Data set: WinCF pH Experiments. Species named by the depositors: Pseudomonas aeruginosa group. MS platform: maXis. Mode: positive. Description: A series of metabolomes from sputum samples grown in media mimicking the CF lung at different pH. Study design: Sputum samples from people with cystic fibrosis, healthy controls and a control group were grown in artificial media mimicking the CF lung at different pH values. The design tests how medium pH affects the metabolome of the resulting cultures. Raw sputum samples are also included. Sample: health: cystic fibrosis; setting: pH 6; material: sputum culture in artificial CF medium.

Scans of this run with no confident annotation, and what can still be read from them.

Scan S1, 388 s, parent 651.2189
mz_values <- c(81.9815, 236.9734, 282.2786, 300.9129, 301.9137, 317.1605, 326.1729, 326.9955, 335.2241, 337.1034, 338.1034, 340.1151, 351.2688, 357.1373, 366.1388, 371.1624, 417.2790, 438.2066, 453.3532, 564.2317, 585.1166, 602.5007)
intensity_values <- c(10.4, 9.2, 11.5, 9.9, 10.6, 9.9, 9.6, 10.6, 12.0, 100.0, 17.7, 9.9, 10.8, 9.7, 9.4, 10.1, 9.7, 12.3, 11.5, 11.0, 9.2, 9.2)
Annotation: Tentative composition C36H36NaO10+. This ion alone may not settle the call.

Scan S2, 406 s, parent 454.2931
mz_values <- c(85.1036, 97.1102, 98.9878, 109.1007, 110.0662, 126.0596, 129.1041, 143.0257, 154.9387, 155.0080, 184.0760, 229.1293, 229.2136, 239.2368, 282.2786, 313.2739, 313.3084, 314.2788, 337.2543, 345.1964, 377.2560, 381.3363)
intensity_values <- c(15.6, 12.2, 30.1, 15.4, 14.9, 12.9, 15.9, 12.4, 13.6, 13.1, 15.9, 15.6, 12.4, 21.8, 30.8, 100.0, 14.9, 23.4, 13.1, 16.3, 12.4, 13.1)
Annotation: Tentative composition C21H45NO7P+.

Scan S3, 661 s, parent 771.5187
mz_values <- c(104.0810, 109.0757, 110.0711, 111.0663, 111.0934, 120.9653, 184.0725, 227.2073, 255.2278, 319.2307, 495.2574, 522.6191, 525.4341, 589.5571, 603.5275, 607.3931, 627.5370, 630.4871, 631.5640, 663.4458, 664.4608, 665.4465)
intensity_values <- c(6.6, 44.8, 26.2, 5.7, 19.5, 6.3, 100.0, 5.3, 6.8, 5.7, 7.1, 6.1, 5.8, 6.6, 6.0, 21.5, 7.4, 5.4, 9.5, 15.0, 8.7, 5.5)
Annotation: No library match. No formula scored well. Low-mass fragments fit 109.0757 C6H9N2+, 104.0810 C3H10N3O+.

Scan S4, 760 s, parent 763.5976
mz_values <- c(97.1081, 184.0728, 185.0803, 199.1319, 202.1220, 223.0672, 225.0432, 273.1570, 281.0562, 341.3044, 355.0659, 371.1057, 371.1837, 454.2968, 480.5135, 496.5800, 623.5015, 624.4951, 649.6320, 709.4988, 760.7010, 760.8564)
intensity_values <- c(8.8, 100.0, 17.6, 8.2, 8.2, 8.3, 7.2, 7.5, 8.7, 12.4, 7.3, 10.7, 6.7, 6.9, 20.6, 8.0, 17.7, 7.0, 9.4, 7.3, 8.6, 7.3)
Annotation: Probably PC 33:1, C41H80NO8P, as [M+NH4]+.
Fragment ions: m/z 185.0803 C9H13O4+ | m/z 199.1319 C11H19O3+ | m/z 202.1220 C13H16NO+ | m/z 273.1570 C9H26N2O5P+ | m/z 341.3044 C21H41O3+ | m/z 480.5135 C32H66NO+ | m/z 623.5015 C34H72O7P+ | m/z 624.4951 C33H71NO7P+
